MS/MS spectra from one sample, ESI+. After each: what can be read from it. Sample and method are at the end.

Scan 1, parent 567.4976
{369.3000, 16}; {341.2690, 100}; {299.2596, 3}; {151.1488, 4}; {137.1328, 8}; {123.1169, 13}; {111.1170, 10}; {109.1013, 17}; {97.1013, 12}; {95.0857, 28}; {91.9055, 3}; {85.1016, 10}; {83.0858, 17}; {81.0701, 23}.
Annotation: Tentative formulas, best first: C35H67O5+ 0.61. If C35H67O5+: peaks explained: 341.2690 C20H37O4+, 95.0857 C7H11+, 83.0858 C6H11+, 81.0701 C6H9+. It comes off at 436 s.

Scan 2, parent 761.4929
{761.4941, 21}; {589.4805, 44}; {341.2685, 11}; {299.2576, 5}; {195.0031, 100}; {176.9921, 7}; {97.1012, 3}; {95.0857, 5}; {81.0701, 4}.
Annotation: Fragment formulas: 589.4805 C35H66NaO5+, 341.2685 C20H37O4+, 299.2576 C18H35O3+, 195.0031 C3H9NaO6P+, 176.9921 C3H7NaO5P+, 95.0857 C7H11+. Ion formula probably C38H75NaO11P+. It comes off at 462 s.

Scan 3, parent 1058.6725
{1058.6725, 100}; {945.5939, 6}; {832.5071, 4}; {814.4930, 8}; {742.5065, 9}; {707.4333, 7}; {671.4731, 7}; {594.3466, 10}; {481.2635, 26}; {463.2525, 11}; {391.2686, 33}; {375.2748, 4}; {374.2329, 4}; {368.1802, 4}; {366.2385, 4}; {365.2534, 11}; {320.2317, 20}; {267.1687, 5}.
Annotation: Likely formula C53H93N7O13 ([M+Na]+, ion C53H93N7NaO13+). Likely class: Peptidomimetics. Estimated probability 0.98. It comes off at 349 s.
Structure candidates for C53H93N7O13 [M+Na]+, most likely first: Surfactin C, CC(C)CCCCCCCCCC1CC(O)=NC(CCC(=O)O)C(O)=NC(CC(C)C)C(O)=NC(CC(C)C)C(O)=NC(C(C)C)C(O)=NC(CC(=O)O)C(O)=NC(CC(C)C)C(O)=NC(CC(C)C)C(=O)O1, p=0.30 | CC(C)CCCCCCCCCCC1OC(=O)C(CC(C)C)NC(=O)C(CC(C)C)NC(=O)C(CC(=O)O)NC(=O)C(C(C)C)NC(=O)C(CC(C)C)NC(=O)C(CC(C)C)NC(=O)C(CCC(=O)O)NC1=O, p=0.10 | CCCCCCCCCCCCC1CC(=O)NC(CCC(=O)O)C(=O)NC(CC(C)C)C(=O)NC(CC(C)C)C(=O)NC(C(C)C)C(=O)NC(CC(=O)O)C(=O)NC(CC(C)C)C(=O)NC(CC(C)C)C(=O)O1, p=0.10 | CCC(C)CCCCCCCCC1CC(O)=NC(CCC(=O)O)C(O)=NC(CC(C)C)C(O)=NC(CC(C)C)C(O)=NC(C(C)C)C(O)=NC(CC(=O)O)C(O)=NC(CC(C)C)C(O)=NC(CC(C)C)C(=O)O1, p=0.06 | CCC(C)CCCCCCCCC1CC(=O)NC(CCC(=O)O)C(=O)NC(CC(C)C)C(=O)NC(CC(C)C)C(=O)NC(C(C)C)C(=O)NC(CC(=O)O)C(=O)NC(CC(C)C)C(=O)NC(C(C)CC)C(=O)O1, p=0.06 | something else, p=0.38

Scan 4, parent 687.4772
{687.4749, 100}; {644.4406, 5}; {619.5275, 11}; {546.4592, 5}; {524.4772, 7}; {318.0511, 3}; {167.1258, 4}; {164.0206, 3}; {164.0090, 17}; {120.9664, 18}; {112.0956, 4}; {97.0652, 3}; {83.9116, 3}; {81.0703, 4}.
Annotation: Ion formula probably C35H70NNaO8P+. What was isolated is the M+1 isotope of that ion. It comes off at 448 s.

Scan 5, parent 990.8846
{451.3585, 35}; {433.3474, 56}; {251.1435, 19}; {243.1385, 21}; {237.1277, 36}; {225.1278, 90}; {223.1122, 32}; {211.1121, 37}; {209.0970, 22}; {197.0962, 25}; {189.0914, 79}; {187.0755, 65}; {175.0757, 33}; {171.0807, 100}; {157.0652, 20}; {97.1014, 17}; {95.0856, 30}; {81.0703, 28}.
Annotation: Low-mass fragments fit 97.1014 C7H13+, 95.0856 C7H11+, 81.0703 C6H9+. It comes off at 392 s.

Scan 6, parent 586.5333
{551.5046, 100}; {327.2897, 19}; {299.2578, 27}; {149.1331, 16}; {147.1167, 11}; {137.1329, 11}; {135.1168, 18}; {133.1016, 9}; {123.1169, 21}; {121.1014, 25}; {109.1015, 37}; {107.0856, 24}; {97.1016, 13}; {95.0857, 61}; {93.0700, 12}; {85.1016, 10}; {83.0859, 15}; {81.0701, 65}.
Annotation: Low-mass fragments fit 109.1015 C8H13+, 95.0857 C7H11+, 81.0701 C6H9+. It comes off at 418 s.

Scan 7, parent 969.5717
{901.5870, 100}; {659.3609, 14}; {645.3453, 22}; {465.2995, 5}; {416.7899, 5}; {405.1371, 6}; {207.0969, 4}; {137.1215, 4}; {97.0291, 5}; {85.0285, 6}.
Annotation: Low-mass fragments fit 97.0291 C5H5O2+, 85.0285 C4H5O2+. It comes off at 400 s.

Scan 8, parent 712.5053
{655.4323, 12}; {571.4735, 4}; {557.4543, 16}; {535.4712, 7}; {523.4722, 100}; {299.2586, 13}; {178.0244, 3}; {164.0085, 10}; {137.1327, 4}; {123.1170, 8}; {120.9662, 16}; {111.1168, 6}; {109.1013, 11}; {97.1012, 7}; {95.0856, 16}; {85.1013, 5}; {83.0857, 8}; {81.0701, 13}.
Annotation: Low-mass fragments fit 109.1013 C8H13+, 95.0856 C7H11+, 81.0701 C6H9+. It comes off at 462 s.

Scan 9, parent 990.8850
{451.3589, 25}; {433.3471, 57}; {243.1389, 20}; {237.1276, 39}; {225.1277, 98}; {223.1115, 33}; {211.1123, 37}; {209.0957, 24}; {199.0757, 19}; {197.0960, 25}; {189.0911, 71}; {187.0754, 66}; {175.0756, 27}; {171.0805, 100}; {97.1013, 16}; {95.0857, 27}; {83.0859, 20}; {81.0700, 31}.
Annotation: Low-mass fragments fit 95.0857 C7H11+, 83.0859 C6H11+, 81.0700 C6H9+. It comes off at 456 s.

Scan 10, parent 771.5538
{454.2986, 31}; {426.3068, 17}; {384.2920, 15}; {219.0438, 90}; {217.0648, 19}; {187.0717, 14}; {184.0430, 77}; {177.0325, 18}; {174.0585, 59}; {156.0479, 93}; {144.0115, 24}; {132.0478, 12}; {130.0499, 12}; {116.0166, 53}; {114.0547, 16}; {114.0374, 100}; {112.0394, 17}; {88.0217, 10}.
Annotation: Low-mass fragments fit 130.0499 C5H8NO3+, 114.0547 C5H8NO2+, 112.0394 C5H6NO2+. It comes off at 347 s.

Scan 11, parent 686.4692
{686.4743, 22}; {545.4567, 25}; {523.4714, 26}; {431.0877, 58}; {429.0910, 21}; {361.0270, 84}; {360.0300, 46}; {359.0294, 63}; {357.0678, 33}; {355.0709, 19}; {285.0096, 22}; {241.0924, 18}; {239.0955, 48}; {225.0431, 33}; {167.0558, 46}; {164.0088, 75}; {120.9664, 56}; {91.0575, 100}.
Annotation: Not annotated. It comes off at 377 s.

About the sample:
Species: Bacillus subtilis
MS platform: Q Exactive
Preparation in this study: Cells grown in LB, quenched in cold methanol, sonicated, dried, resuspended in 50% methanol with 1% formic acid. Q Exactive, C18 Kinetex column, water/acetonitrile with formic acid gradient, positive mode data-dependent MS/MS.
Study: Bacillus-Fungus interaction IV
Keywords: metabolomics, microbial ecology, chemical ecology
